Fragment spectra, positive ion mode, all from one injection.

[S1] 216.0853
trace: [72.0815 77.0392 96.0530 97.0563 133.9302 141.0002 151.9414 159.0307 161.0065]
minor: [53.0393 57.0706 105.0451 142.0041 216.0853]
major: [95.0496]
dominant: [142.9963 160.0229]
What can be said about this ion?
Losses from the precursor: C4H8 to 160.0229. By mass alone: 105.0451 C6H5N2+, 95.0496 C6H7O+. Retention time: 9 s.

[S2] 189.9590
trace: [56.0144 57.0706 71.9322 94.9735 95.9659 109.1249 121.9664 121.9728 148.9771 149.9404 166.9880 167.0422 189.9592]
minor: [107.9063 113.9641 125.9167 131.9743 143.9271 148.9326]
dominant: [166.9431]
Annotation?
Likely inorganic or metal-containing ion. (p = 0.80). Retention time: 11 s.

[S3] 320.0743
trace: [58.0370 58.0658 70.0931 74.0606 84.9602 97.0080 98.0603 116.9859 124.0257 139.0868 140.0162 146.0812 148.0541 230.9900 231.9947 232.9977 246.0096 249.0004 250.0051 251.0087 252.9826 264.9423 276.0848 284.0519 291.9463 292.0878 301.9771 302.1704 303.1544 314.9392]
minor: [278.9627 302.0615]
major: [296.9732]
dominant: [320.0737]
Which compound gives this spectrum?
Losses from the precursor: CO2 to 276.0848. By mass alone: 139.0868 C7H11N2O+. Retention time: 33 s.

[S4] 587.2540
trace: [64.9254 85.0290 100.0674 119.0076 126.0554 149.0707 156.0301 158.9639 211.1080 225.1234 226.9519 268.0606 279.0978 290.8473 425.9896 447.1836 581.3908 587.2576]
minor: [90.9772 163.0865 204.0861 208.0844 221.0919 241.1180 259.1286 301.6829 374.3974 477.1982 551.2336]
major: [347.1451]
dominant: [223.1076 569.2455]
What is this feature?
Losses from the precursor: H2O to 569.2455. By mass alone: 163.0865 C9H11N2O+. Retention time: 41 s.

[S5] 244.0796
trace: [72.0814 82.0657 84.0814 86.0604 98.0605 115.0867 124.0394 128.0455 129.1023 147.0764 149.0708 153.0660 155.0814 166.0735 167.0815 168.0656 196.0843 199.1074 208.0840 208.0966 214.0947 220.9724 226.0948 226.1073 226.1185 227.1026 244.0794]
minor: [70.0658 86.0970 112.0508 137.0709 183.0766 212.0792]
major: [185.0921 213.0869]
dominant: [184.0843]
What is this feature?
Best ion formula, uncertain: C8H15NNaO6+. A better scan would help confirm this. Much of the strong signal is not assigned to this ion. Retention time: 42 s.

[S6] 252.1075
trace: [60.0815 73.0291 84.0449 86.0970 103.0393 126.0551 144.0654 198.0762 216.0866 [C9H14NO5+] 220.9107]
minor: [132.1020 [C6H14NO2+] 234.0971 [C9H16NO6+] 252.1100 [C9H18NO7+ precursor]]
dominant: [104.1073 [C5H14NO+]]
Identity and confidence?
Likely formula C9H17NO7 ([M+H]+, ion C9H18NO7+). A better scan would help confirm this. (p = 0.88). Retention time: 47 s.

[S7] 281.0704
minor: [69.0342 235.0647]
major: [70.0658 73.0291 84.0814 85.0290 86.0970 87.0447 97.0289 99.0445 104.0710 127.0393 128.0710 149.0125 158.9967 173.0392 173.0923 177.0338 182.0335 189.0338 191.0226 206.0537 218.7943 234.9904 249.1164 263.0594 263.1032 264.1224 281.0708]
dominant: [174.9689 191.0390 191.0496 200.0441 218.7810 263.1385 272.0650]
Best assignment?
Losses from the precursor: H2O to 263.0594, CH2O2 to 235.0647. By mass alone: 128.0710 C6H10NO2+, 127.0393 C6H7O3+, 99.0445 C5H7O2+, 97.0289 C5H5O2+, 87.0447 C4H7O2+, 85.0290 C4H5O2+, 84.0814 C5H10N+. Retention time: 53 s.

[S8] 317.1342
minor: [56.0502 [C3H6N+] 58.0659 [C3H8N+] 60.0451 [C2H6NO+] 74.0607 [C3H8NO+] 81.0704 [C6H9+] 98.0605 [C5H8NO+] 99.0444 [C5H7O2+] 102.0554 [C4H8NO2+] 116.0709 [C5H10NO2+] 120.0811 [C8H10N+] 123.1170 [C9H15+] 124.1201 128.0708 [C6H10NO2+] 129.1023 [C6H13N2O+] 130.0864 [C6H12NO2+] 136.0760 [C8H10NO+] 144.0657 [C6H10NO3+] 144.1020 [C7H14NO2+] 216.1231 [C10H18NO4+] 217.1273 218.1017 220.0599 [C11H10NO4+] 220.9159 285.1442 299.1214 299.1395 299.1604]
major: [70.0658 [C4H8N+] 72.0815 [C4H10N+] 84.0450 [C4H6NO+] 84.0814 [C5H10N+] 86.0970 [C5H12N+] 103.0951 170.0924]
dominant: [102.0918 [C5H12NO+] 110.0716]
Identity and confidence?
Best ion formula, uncertain: C13H21N2O7+. The call may need more than this one scan. (p = 0.65). Retention time: 55 s.

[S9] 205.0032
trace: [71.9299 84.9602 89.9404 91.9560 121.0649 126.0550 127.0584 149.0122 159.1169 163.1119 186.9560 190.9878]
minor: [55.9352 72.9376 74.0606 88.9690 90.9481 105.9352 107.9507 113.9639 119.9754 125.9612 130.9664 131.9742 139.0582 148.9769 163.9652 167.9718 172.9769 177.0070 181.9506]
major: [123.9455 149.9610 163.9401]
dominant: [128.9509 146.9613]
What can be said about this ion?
Likely inorganic or metal-containing ion. (p = 0.80). Retention time: 63 s.

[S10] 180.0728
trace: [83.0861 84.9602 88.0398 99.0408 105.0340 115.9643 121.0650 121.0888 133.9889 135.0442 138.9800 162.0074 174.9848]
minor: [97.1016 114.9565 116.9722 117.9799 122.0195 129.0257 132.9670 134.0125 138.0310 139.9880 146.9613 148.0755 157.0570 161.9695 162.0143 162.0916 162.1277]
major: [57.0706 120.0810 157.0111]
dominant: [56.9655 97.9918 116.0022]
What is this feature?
By mass alone: 120.0810 C8H10N+. Retention time: 69 s.

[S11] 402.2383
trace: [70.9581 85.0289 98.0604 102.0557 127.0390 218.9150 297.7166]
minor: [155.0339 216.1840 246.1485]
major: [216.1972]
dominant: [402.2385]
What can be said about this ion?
By mass alone: 155.0339 C7H7O4+, 127.0390 C6H7O3+, 98.0604 C5H8NO+, 85.0289 C4H5O2+. Retention time: 76 s.

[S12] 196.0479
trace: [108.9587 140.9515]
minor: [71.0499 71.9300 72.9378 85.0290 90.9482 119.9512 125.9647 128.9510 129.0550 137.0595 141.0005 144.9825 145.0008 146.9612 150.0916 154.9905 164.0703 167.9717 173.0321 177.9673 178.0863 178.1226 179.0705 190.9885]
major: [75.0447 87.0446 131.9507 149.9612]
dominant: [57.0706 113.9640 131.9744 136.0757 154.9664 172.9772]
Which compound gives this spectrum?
By mass alone: 87.0446 C4H7O2+, 85.0290 C4H5O2+, 75.0447 C3H7O2+. Retention time: 85 s.

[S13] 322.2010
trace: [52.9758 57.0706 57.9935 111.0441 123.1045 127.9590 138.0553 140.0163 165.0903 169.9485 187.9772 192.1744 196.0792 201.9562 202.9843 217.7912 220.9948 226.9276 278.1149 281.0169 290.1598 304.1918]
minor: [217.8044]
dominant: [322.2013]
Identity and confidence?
Best ion formula, uncertain: C18H28NO4+. Retention time: 85 s.

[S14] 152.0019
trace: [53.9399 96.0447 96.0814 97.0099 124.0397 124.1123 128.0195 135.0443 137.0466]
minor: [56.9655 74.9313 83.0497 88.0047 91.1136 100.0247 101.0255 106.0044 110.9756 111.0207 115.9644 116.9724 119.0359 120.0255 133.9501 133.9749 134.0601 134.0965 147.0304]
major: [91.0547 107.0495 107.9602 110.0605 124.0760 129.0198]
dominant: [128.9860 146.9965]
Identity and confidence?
Not annotated. Retention time: 88 s.

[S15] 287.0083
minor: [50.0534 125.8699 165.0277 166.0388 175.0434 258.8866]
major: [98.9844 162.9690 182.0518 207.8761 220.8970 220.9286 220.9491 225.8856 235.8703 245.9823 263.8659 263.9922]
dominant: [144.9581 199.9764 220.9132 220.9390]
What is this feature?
Likely inorganic or metal-containing ion. (p = 0.65). Retention time: 90 s.

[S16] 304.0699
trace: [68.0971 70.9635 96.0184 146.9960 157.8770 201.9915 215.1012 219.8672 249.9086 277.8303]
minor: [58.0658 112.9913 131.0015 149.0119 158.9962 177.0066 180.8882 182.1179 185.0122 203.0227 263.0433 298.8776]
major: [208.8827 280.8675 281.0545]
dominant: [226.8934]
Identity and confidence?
Likely metal adduct ion. (p = 0.51). Retention time: 91 s.

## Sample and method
Source given for the study: environmental samples
Preparation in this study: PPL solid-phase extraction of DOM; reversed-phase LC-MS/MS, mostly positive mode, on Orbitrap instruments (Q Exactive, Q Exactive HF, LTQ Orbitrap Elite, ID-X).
Sample: method: laboratory 8; extract: PPL solid-phase extraction; material: algae extract 15% in marine DOM
Project: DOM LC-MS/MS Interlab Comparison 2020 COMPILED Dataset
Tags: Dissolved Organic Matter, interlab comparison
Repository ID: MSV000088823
